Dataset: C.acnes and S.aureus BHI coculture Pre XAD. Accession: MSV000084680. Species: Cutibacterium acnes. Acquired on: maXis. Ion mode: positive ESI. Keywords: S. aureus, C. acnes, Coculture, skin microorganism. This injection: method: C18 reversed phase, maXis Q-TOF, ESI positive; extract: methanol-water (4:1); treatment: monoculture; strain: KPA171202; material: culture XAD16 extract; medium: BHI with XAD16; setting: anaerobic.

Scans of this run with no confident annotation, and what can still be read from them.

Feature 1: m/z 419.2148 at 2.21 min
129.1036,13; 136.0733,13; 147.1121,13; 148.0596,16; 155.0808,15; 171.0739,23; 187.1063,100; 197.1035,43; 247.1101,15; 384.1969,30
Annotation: Small ions: 147.1121 C6H15N2O2+.

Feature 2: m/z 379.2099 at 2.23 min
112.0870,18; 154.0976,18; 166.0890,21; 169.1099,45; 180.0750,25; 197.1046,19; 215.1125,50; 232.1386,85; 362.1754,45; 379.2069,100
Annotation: Composition C17H27N6O4+; not identified further.

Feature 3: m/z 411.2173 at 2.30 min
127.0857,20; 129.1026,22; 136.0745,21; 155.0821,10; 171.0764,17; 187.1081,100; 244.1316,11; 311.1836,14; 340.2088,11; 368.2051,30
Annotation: Small ions: 171.0764 C7H11N2O3+, 129.1026 C6H13N2O+.

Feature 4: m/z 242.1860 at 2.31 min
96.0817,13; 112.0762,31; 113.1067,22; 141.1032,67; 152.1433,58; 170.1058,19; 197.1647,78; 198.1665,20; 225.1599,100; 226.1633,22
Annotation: Likely formula C12H23N3O2 ([M+H]+, ion C12H24N3O2+).
Peak assignments: 225.1599 C12H21N2O2+ (loss of NH3); 197.1647 C11H21N2O+ (loss of CH3NO); 152.1433 C10H18N+ (loss of C2H6N2O2); 141.1032 C7H13N2O+ (loss of C5H11NO); 113.1067 C6H13N2+ (loss of C6H11NO2); 112.0762 C6H10NO+ (loss of C6H14N2O); 96.0817 C6H10N+ (loss of C6H14N2O2)
Structure candidates for C12H23N3O2 [M+H]+, most likely first: 3-(4-aminobutyl)-6-(2-methylpropyl)piperazine-2,5-dione, CC(C)CC1NC(=O)C(CCCCN)NC1=O, p=0.25; 3-(4-aminobutyl)-6-[(2S)-butan-2-yl]piperazine-2,5-dione, CCC(C)C1NC(=O)C(CCCCN)NC1=O (in silico), p=0.06; something else, p=0.69

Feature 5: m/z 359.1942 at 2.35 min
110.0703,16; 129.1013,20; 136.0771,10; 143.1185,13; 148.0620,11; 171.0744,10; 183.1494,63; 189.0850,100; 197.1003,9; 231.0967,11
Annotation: Tentative composition C18H28N2NaO4+. This scan alone may not settle the call.
Peak assignments: 189.0850 C5H14N2NaO4+ (loss of C13H14); 183.1494 C10H19N2O+ (loss of C8H9NaO3); 171.0744 C5H12N2NaO3+ (loss of C13H16O); 143.1185 C7H15N2O+

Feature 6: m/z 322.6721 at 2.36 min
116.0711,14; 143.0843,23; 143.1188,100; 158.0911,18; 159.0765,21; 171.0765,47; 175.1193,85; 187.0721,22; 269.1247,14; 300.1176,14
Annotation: Small ions: 116.0711 C5H10NO2+.

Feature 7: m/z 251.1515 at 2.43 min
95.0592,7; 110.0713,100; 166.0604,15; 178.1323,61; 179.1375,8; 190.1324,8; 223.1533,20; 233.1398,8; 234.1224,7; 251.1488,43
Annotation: Composition C12H19N4O2+; not identified further. This scan alone may not settle the call.
Peak assignments: 251.1488 C12H19N4O2+ precursor; 233.1398 C12H17N4O+ (loss of H2O); 166.0604 C7H8N3O2+ (loss of C5H11N); 110.0713 C5H8N3+ (loss of C7H11NO2)
Structure candidates for C12H20N4O3 [M+H-H2O]+, most likely first: Histidinyl-Isoleucine, CCC(C)C(NC(=O)C(N)Cc1c[nH]cn1)C(=O)O, p=0.30; Histidinyl-Leucine, CC(C)CC(NC(=O)C(N)Cc1c[nH]cn1)C(=O)O, p=0.08; something else, p=0.62

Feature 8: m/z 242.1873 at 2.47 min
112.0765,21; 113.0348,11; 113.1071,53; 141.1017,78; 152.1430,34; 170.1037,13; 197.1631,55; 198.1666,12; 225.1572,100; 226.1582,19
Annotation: Tentative composition C12H24N3O2+. This scan alone may not settle the call.

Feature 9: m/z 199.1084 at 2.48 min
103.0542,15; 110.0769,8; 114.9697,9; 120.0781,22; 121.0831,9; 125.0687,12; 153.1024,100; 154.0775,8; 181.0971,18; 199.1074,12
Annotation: Likely formula C9H14N2O3 ([M+H]+, ion C9H15N2O3+). This scan alone may not settle the call.
Peak assignments: 199.1074 C9H15N2O3+ precursor; 181.0971 C9H13N2O2+ (loss of H2O); 153.1024 C8H13N2O+ (loss of CH2O2); 103.0542 C8H7+ (loss of CH8N2O3)
Structure candidates for C9H14N2O3 [M+H]+, most likely first: O=C1NC(CCO)C(=O)N2CCCC12, p=0.24; something else, p=0.76

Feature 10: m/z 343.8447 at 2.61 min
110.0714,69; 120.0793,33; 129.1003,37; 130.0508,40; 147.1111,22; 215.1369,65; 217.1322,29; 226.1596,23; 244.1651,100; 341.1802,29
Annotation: Unknown.

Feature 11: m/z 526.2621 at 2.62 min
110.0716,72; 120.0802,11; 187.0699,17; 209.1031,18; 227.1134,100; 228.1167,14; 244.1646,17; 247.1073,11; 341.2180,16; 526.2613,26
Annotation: Tentatively CC(C)CC(NC(=O)CNC(=O)C(N)CCC(=O)O)C(=O)NC(Cc1cnc[nH]1)C(=O)NC(C)C(=O)O or a related isomer (C22H35N7O8, [M+H]+).
Peak assignments: 526.2613 C22H36N7O8+ precursor; 247.1073 C13H15N2O3+; 187.0699 C5H9N5O3+•; 120.0802 C8H10N+; 110.0716 C5H8N3+
Structure candidates for C22H35N7O8 [M+H]+, most likely first: CC(C)CC(NC(=O)CNC(=O)C(N)CCC(=O)O)C(=O)NC(Cc1cnc[nH]1)C(=O)NC(C)C(=O)O, p=0.24; CCC(C)C(NC(=O)CNC(=O)C(N)CCC(=O)O)C(=O)NC(Cc1cnc[nH]1)C(=O)NC(C)C(=O)O (in silico), p=0.03; something else, p=0.73

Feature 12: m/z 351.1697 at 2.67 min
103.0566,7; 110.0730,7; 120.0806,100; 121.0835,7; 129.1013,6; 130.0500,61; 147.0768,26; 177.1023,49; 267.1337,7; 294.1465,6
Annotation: Tentative composition C21H23N2O3+. This scan alone may not settle the call.
Peak assignments: 177.1023 C10H13N2O+ (loss of C11H10O2); 147.0768 C5H11N2O3+; 130.0500 C5H8NO3+; 129.1013 C6H13N2O+; 120.0806 C8H10N+

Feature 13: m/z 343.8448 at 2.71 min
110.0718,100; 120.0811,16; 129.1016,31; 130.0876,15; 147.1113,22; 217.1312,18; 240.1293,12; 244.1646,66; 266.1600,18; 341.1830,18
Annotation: Small ions: 120.0811 C8H10N+.

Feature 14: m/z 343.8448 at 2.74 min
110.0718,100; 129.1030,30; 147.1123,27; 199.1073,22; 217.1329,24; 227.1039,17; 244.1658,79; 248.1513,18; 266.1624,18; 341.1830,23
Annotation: Small ions: 129.1030 C6H13N2O+.

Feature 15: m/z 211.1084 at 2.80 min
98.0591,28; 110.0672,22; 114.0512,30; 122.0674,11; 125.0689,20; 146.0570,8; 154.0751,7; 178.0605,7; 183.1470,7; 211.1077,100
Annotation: Tentative composition C10H15N2O3+. This scan alone may not settle the call.

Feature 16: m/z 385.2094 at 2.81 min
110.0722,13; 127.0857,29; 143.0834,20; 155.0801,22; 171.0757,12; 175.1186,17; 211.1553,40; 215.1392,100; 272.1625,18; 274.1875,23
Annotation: Tentative composition C17H29N4O6+. This scan alone may not settle the call.
Peak assignments: 215.1392 C10H19N2O3+ (loss of C7H10N2O3); 211.1553 C10H19N4O+ (loss of C7H10O5); 175.1186 C6H15N4O2+; 171.0757 C7H11N2O3+; 127.0857 C6H11N2O+; 110.0722 C5H8N3+

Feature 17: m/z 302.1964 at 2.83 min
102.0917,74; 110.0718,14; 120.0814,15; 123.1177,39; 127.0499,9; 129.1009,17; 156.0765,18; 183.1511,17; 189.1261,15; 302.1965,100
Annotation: Tentative composition C15H28NO5+. This scan alone may not settle the call.
Peak assignments: 302.1965 C15H28NO5+ precursor; 123.1177 C9H15+ (loss of C6H13NO5); 120.0814 C8H10N+ (loss of C7H18O5); 102.0917 C5H12NO+
Structure candidates for C15H27NO5 [M+H]+, most likely first: CC1(C)CC(OC(=O)CCC(=O)O)CC(C)(C)N1CCO, p=0.14; CCON1C(C)(C)CC(OC(=O)CCC(=O)O)CC1(C)C, p=0.13; something else, p=0.73

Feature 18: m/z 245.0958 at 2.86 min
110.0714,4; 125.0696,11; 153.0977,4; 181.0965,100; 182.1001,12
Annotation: Formula candidates: C10H17N2O3S+, score 0.12.

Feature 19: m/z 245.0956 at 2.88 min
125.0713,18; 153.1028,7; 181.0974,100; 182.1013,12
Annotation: Tentatively Cyclo(L-Pro-OMet), C[S+]([O-])CCC1NC(=O)C2CCCN2C1=O or a related isomer (C10H16N2O3S, [M+H]+).
Peak assignments: 181.0974 C9H13N2O2+ (loss of CH4OS); 153.1028 C8H13N2O+ (loss of C2H4O2S); 125.0713 C6H9N2O+ (loss of C4H8O2S)
Structure candidates for C10H16N2O3S [M+H]+, most likely first: Cyclo(L-Pro-OMet), C[S+]([O-])CCC1NC(=O)C2CCCN2C1=O, p=0.63; something else, p=0.37

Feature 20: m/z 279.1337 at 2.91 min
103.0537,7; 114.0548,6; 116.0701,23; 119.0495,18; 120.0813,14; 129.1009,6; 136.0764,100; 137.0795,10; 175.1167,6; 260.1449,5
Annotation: Tentatively tyrosyl-proline, NC(Cc1ccc(O)cc1)C(=O)N1CCCC1C(=O)O or a related isomer (C14H18N2O4, [M+H]+).
Peak assignments: 136.0764 C8H10NO+ (loss of C6H9NO3); 120.0813 C8H10N+ (loss of C6H9NO4); 119.0495 C8H7O+ (loss of C6H12N2O3); 116.0701 C5H10NO2+ (loss of C9H9NO2); 114.0548 C5H8NO2+ (loss of C9H11NO2); 103.0537 C8H7+ (loss of C6H12N2O4)
Structure candidates for C14H18N2O4 [M+H]+, most likely first: tyrosyl-proline, NC(Cc1ccc(O)cc1)C(=O)N1CCCC1C(=O)O, p=0.51; something else, p=0.49

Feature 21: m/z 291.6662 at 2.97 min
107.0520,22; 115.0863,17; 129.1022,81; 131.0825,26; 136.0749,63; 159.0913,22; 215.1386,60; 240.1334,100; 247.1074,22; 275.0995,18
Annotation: No confident match or formula.

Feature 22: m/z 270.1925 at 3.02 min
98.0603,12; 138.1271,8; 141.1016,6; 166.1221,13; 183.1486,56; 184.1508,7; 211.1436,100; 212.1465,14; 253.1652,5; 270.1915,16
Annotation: Tentatively cyclo(L-Leu-Arg), CC(C)CC1NC(=O)C(CCCNC(=N)N)NC1=O or a related isomer (C12H23N5O2, [M+H]+).
Peak assignments: 270.1915 C12H24N5O2+ precursor; 253.1652 C12H21N4O2+ (loss of NH3); 211.1436 C11H19N2O2+ (loss of CH5N3); 183.1486 C10H19N2O+ (loss of C2H5N3O); 166.1221 C10H16NO+ (loss of C2H8N4O); 141.1016 C7H13N2O+ (loss of C5H11N3O); 138.1271 C9H16N+ (loss of C3H8N4O2); 98.0603 C5H8NO+ (loss of C7H16N4O)
Structure candidates for C12H23N5O2 [M+H]+, most likely first: cyclo(L-Leu-Arg), CC(C)CC1NC(=O)C(CCCNC(=N)N)NC1=O, p=0.36; CCC(C)C1NC(=O)C(CCCNC(=N)N)NC1=O (in silico), p=0.08; something else, p=0.56

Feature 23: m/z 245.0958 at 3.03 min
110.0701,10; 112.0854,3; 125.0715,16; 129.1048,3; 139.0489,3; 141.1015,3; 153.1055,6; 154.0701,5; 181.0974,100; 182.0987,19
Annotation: Small ions: 125.0715 C6H9N2O+. Formula candidates: C10H17N2O3S+, score 0.13.

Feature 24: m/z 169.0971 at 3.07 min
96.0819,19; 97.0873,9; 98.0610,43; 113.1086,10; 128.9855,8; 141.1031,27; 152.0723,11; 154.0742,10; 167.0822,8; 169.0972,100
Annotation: Composition C8H13N2O2+; not identified further. This scan alone may not settle the call.

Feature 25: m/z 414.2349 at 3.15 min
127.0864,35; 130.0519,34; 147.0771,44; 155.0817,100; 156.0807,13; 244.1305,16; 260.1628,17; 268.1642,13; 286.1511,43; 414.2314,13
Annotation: Tentatively CC(C)CC(NC(=O)CNC(=O)C1CCCN1)C(=O)NC(CCC(N)=O)C(=O)O or a related isomer (C18H31N5O6, [M+H]+).
Peak assignments: 414.2314 C18H32N5O6+ precursor; 286.1511 C11H20N5O4+ (loss of C7H12O2); 156.0807 C11H10N+; 155.0817 C7H11N2O2+; 147.0771 C5H11N2O3+; 130.0519 C8H6N2+•; 127.0864 C6H11N2O+
Structure candidates for C18H31N5O6 [M+H]+, most likely first: CC(C)CC(NC(=O)CNC(=O)C1CCCN1)C(=O)NC(CCC(N)=O)C(=O)O, p=0.19; CCC(C)C(NC(=O)CNC(=O)C1CCCN1)C(=O)NC(CCC(N)=O)C(=O)O (in silico), p=0.05; something else, p=0.76

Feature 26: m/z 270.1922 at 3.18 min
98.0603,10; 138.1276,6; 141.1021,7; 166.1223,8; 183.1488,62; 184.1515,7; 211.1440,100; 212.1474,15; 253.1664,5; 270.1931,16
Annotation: Tentatively cyclo(L-Leu-Arg), CC(C)CC1NC(=O)C(CCCNC(=N)N)NC1=O or a related isomer (C12H23N5O2, [M+H]+).
Peak assignments: 270.1931 C12H24N5O2+ precursor; 253.1664 C12H21N4O2+ (loss of NH3); 211.1440 C11H19N2O2+ (loss of CH5N3); 183.1488 C10H19N2O+ (loss of C2H5N3O); 166.1223 C10H16NO+ (loss of C2H8N4O); 141.1021 C7H13N2O+ (loss of C5H11N3O); 138.1276 C9H16N+ (loss of C3H8N4O2); 98.0603 C5H8NO+ (loss of C7H16N4O)
Structure candidates for C12H23N5O2 [M+H]+, most likely first: cyclo(L-Leu-Arg), CC(C)CC1NC(=O)C(CCCNC(=N)N)NC1=O, p=0.36; CCC(C)C1NC(=O)C(CCCNC(=N)N)NC1=O (in silico), p=0.08; something else, p=0.56

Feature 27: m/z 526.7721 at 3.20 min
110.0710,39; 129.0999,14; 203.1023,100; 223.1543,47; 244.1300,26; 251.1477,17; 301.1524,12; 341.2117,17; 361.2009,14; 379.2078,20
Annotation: Small ions: 110.0710 C5H8N3+.

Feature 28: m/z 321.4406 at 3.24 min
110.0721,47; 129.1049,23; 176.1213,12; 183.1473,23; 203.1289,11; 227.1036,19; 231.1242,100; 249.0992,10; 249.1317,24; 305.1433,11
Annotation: No confident match or formula.

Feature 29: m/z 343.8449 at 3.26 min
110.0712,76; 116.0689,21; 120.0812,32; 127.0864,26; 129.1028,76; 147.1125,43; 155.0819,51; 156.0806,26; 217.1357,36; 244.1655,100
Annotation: Small ions: 129.1028 C6H13N2O+, 120.0812 C8H10N+, 110.0712 C5H8N3+.

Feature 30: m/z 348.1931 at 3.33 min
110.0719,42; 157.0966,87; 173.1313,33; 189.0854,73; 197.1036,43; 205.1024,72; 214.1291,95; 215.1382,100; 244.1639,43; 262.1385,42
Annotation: No annotation.
